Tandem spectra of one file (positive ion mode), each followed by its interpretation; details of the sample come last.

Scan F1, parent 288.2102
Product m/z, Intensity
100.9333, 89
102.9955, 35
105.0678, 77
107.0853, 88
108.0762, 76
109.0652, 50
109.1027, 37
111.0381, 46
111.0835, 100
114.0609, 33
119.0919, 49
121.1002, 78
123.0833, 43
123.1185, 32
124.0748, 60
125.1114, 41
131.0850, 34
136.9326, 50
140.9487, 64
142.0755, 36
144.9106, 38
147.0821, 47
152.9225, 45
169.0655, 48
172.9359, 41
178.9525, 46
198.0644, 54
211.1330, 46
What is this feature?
No confident formula. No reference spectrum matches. Observed at 30.8 min.

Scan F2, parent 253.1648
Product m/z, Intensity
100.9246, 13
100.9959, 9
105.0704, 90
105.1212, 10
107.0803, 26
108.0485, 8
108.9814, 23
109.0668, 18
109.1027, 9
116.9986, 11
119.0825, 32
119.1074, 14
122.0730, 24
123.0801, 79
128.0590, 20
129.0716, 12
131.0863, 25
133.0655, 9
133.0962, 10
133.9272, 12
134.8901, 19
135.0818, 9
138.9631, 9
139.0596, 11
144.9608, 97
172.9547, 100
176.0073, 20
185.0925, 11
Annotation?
By mass alone: 133.0962 C5H13N2O2+, 119.1074 C6H15O2+, 107.0803 C3H11N2O2+. No confident formula. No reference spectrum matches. Observed at 30.9 min.

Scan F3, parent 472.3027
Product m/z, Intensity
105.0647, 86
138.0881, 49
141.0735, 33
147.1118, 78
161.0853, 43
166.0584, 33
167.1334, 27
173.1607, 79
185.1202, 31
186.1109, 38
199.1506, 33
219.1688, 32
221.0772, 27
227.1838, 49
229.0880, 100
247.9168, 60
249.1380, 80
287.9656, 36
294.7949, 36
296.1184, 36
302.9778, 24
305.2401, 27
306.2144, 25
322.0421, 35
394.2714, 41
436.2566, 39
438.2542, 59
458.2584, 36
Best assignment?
By mass alone: 147.1118 C6H15N2O2+, 105.0647 C3H9N2O2+. No confident formula. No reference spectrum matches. Observed at 30.9 min.

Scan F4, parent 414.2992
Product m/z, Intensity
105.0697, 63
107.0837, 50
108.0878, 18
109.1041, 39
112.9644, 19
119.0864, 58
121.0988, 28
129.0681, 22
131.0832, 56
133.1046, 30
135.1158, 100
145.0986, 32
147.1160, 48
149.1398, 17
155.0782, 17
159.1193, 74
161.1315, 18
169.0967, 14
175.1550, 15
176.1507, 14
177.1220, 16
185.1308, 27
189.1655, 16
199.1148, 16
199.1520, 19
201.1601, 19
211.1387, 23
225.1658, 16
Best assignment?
Assigned ions: 161.1315 C12H17+, 147.1160 C11H15+, 135.1158 C10H15+, 119.0864 C9H11+, 105.0697 C8H9+. The ion is C26H40NO3+. Some main peaks are unassigned, so the spectrum may be mixed. Observed at 30.7 min.

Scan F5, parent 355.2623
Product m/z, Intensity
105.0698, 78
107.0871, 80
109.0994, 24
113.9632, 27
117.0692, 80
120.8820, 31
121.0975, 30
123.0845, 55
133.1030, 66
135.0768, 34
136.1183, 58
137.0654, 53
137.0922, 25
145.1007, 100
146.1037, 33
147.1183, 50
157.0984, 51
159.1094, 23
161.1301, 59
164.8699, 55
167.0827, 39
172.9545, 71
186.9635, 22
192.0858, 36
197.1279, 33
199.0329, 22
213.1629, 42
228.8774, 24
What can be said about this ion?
Fragments: 213.1629 C16H21+, 145.1007 C11H13+, 117.0692 C9H9+, 105.0698 C8H9+. Best ion formula, uncertain: C24H35O2+. Some main peaks are unassigned, so the spectrum may be mixed. Observed at 30.6 min.

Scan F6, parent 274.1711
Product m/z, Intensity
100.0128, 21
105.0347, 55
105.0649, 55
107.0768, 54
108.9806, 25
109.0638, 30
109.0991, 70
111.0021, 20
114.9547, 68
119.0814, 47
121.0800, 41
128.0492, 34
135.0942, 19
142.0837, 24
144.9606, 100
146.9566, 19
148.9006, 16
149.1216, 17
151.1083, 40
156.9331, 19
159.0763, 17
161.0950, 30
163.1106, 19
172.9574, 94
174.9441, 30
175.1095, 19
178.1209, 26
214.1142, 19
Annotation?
By mass alone: 105.0649 C3H9N2O2+. No confident formula. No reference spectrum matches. Observed at 30.8 min.

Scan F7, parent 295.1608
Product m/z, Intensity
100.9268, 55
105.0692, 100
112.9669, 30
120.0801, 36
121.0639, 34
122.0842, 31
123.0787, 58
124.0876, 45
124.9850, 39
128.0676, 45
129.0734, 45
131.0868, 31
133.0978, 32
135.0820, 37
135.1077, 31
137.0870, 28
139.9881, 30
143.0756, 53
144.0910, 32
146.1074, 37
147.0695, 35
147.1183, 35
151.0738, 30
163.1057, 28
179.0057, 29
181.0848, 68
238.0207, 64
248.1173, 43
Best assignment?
No confident formula. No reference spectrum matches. Observed at 30.7 min.

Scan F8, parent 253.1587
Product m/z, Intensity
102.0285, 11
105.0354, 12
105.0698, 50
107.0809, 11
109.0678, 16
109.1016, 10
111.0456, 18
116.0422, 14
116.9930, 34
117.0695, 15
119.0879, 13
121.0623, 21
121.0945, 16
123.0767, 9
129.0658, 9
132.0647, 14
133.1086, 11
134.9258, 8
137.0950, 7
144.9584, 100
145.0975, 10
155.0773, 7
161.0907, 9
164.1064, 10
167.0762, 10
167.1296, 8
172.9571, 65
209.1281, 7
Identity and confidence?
By mass alone: 117.0695 C9H9+, 109.1016 C8H13+, 107.0809 C3H11N2O2+, 105.0698 C8H9+. No confident formula. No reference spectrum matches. Observed at 30.8 min.

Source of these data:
Listed for the study as a whole: rat, mouse
Acquired on: 6530 QTOF/MS
Preparation in this study: Plasma samples from orally dosed animals analysed by LC-MS/MS on an Agilent 6530 QTOF.
Time: 4 h
Material: plasma
Data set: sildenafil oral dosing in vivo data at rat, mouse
